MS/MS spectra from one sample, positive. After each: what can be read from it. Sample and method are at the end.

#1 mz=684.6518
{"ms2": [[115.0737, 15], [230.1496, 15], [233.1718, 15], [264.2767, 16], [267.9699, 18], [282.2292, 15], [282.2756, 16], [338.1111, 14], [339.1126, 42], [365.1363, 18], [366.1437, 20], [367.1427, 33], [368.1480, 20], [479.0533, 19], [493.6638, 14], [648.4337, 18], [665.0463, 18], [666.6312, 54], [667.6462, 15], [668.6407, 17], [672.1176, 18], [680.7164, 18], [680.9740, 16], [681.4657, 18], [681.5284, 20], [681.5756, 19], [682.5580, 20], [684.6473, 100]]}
Ion formula probably C42H86NO5+. Much of the strong signal is not assigned to this ion. Observed at 10.7 min.

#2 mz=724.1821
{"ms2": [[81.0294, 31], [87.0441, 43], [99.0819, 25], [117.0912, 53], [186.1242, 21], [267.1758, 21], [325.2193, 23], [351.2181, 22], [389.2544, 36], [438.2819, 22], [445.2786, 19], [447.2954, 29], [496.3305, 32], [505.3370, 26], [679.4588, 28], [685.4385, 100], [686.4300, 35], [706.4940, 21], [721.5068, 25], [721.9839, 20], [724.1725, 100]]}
Small ions: 117.0912 C6H13O2+, 87.0441 C4H7O2+. No formula scored well. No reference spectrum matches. Observed at 10.8 min.

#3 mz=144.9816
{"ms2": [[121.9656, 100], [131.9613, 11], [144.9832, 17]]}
Reads as inorganic or metal-containing ion. Observed at 11.0 min.

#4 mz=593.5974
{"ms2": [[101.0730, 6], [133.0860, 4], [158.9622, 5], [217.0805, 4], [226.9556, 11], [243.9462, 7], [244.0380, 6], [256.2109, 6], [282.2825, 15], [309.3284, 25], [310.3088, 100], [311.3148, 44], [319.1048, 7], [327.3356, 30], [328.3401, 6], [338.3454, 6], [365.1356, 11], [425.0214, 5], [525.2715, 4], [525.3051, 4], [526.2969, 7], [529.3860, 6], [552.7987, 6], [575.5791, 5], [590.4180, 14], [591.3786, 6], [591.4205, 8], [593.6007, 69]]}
C38H77N2O2+; most likely C38H76N2O2 as [M+H]+. No structure assigned. Class: Fatty Acyls. Observed at 10.8 min.
Structure candidates for C38H76N2O2 [M+H]+, most likely first: CCCCCCCCCCCCCCCCCC(=O)NCCNC(=O)CCCCCCCCCCCCCCCCC, p=0.48 | CC(C)CCCCCCCCCCCCCCC(=O)NCCNC(=O)CCCCCCCCCCCCCCC(C)C, p=0.04 | none of these, p=0.48
Annotated peaks: m/z 310.3088 C20H40NO+ | m/z 327.3356 C20H43N2O+ | m/z 593.6007 precursor

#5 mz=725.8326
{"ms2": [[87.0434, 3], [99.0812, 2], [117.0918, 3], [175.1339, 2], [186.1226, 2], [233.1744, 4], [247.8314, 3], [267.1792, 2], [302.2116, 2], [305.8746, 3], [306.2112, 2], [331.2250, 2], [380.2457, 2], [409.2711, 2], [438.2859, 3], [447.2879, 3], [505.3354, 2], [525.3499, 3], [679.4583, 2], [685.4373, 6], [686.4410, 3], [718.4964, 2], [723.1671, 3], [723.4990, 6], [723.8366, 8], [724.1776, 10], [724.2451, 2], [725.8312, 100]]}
Small ions: 117.0918 C6H13O2+, 99.0812 C6H11O+, 87.0434 C4H7O2+. No formula scored well. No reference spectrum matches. Observed at 10.8 min.

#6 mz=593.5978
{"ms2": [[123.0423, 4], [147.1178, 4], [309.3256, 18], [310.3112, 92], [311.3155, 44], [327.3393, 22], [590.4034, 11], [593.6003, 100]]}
[M+H]+ of C38H76N2O2; a weak lead is CCCCCCCCCCCCCCCCCC(=O)NCCNC(=O)CCCCCCCCCCCCCCCCC or something close to it. A better scan would help confirm this. Observed at 10.9 min.
Structure candidates for C38H76N2O2 [M+H]+, most likely first: CCCCCCCCCCCCCCCCCC(=O)NCCNC(=O)CCCCCCCCCCCCCCCCC, p=0.62 | CC(C)CCCCCCCCCCCCCCC(=O)NCCNC(=O)CCCCCCCCCCCCCCC(C)C, p=0.04 | none of these, p=0.34
Annotated peaks: m/z 147.1178 C11H15+ | m/z 309.3256 C20H41N2+ | m/z 310.3112 C20H40NO+ | m/z 593.6003 precursor

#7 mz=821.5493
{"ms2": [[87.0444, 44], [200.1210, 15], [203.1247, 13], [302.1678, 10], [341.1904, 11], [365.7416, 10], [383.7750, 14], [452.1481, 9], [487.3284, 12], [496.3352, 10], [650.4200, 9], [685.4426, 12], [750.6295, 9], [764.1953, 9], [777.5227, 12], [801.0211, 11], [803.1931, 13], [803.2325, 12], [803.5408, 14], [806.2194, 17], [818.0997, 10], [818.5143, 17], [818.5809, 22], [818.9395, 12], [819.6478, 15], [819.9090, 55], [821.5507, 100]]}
Precursor loses H2O to 803.5408. Small ions: 87.0444 C4H7O2+. No formula scored well. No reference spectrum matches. Observed at 10.6 min.

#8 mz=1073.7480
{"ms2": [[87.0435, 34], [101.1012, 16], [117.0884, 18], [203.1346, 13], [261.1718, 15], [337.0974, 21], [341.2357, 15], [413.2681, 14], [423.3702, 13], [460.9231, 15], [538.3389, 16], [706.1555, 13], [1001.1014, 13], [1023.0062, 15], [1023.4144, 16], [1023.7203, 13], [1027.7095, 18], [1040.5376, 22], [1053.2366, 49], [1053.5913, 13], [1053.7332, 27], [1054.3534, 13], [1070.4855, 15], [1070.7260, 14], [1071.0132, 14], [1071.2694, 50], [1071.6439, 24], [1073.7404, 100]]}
Precursor loses C2H6O to 1027.7095. Small ions: 87.0435 C4H7O2+. No formula scored well. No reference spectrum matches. Observed at 10.7 min.

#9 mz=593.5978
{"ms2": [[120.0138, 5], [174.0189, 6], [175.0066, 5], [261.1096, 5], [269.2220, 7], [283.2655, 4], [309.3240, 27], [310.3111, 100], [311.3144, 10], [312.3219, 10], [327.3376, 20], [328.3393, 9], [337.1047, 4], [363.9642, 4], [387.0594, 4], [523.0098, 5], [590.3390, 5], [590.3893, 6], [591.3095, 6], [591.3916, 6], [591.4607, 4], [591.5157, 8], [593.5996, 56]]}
[M+H]+ of C38H76N2O2; a weak lead is CCCCCCCCCCCCCCCCCC(=O)NCCNC(=O)CCCCCCCCCCCCCCCCC or something close to it. A better scan would help confirm this. Observed at 10.8 min.
Structure candidates for C38H76N2O2 [M+H]+, most likely first: CCCCCCCCCCCCCCCCCC(=O)NCCNC(=O)CCCCCCCCCCCCCCCCC, p=0.62 | CC(C)CCCCCCCCCCCCCCC(=O)NCCNC(=O)CCCCCCCCCCCCCCC(C)C, p=0.07 | none of these, p=0.31
Annotated peaks: m/z 269.2220 C15H29N2O2+ | m/z 310.3111 C20H40NO+ | m/z 327.3376 C20H43N2O+ | m/z 593.5996 precursor

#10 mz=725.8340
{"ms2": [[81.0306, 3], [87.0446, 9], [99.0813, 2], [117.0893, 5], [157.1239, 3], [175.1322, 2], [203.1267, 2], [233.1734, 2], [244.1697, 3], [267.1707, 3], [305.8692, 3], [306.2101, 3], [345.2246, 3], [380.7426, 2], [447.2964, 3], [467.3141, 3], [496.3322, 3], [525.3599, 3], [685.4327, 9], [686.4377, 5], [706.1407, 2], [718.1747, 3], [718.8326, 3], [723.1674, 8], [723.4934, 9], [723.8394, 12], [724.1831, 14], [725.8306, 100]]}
Small ions: 99.0813 C6H11O+, 87.0446 C4H7O2+. No formula scored well. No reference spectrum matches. Observed at 10.8 min.

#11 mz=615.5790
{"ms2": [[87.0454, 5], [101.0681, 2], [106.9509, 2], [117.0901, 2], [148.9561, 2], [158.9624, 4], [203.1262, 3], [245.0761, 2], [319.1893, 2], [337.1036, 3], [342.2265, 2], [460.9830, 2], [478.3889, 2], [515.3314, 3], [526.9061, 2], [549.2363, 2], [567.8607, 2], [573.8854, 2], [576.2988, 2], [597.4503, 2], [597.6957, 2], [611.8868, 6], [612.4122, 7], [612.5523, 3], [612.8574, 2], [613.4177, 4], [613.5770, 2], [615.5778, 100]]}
Ion formula probably C38H76N2NaO2+. Another ion of the same compound would help confirm this. Observed at 10.8 min.

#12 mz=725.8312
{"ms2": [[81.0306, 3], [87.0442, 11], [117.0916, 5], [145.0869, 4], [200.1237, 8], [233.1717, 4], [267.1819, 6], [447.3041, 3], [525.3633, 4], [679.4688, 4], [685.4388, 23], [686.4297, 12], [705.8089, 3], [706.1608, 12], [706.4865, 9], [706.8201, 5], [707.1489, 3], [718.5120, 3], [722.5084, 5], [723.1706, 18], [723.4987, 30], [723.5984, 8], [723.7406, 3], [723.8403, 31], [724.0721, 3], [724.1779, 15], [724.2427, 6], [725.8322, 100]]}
Small ions: 117.0916 C6H13O2+, 87.0442 C4H7O2+. No formula scored well. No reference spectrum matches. Observed at 10.7 min.

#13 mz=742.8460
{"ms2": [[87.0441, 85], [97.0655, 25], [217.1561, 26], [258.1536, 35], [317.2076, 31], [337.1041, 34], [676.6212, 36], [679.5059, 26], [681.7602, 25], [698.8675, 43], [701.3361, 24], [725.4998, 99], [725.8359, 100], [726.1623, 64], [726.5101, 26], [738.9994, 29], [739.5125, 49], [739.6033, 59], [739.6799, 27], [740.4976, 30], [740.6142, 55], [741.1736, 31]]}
Small ions: 97.0655 C6H9O+, 87.0441 C4H7O2+. No formula scored well. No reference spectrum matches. Observed at 10.9 min.

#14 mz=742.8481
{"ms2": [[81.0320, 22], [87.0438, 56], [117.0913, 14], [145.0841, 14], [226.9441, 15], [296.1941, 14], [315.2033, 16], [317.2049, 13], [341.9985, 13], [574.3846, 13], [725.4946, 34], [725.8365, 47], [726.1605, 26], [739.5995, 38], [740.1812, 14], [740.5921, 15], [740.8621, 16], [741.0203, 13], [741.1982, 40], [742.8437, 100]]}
Small ions: 117.0913 C6H13O2+, 87.0438 C4H7O2+. No formula scored well. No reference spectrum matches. Observed at 10.9 min.

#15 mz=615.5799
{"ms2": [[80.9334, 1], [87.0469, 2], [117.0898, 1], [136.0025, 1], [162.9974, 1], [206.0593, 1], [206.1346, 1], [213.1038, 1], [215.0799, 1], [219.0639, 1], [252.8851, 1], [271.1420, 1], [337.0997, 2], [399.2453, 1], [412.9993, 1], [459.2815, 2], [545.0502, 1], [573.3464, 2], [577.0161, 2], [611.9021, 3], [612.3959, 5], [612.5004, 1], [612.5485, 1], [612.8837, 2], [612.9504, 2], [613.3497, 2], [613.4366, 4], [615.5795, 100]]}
Ion formula probably C38H76N2NaO2+. Another ion of the same compound would help confirm this. Observed at 10.8 min.

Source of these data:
Organism: Homo sapiens
Mass spectrometer: maXis
Study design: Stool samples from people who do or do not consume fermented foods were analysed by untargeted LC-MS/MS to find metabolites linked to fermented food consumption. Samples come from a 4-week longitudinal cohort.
Sample: material: feces
Project: Danone fermentation study
Keywords: fecal, fermentation, fermented foods
